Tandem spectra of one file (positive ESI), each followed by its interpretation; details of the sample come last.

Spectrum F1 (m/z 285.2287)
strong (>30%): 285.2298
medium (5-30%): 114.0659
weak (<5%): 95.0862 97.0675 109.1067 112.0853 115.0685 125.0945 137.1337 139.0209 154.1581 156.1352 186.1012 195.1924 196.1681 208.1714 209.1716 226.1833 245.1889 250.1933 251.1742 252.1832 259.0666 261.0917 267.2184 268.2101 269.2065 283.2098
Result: Losses from the precursor: H2O to 267.2184, H2O + NH3 to 250.1933. Ranked ion formulas (unconfirmed): C14H29N4O2+, score 0.65. If right, neutral C14H28N4O2, [M+H]+. If C14H29N4O2+: peaks explained: 267.2184 C14H27N4O+, 250.1933 C14H24N3O+, 208.1714 C13H22NO+, 154.1581 C10H20N+, 137.1337 C10H17+, 114.0659 C4H8N3O+, 95.0862 C7H11+. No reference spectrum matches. Retention 4.3 min.

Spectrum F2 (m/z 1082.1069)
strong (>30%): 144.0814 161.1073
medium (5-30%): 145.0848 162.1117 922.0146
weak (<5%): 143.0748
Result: Low-mass fragments fit 161.1073 C10H13N2+, 144.0814 C10H10N+. Formula: undetermined. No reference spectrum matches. Retention 1.6 min.

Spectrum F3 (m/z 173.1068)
strong (>30%): 144.0814 [C10H10N+]
medium (5-30%): 117.0732 121.0074 127.0518 128.0628 130.9923 134.0849 143.0707 145.0837 149.0049 171.0964 173.1088 [precursor]
weak (<5%): 155.0583
Result: Ion formula probably C11H13N2+. This spectrum alone may not be enough to confirm it. Retention 3.1 min.

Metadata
Species: Tunicata
MS platform: Bruker Maxis qTOF
Preparation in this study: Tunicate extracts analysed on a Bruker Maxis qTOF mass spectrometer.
Sample: material: tunicate extract; setting: South Africa marine collection; method: Bruker Maxis qTOF
Data set: South African Tunicate Collection
Repository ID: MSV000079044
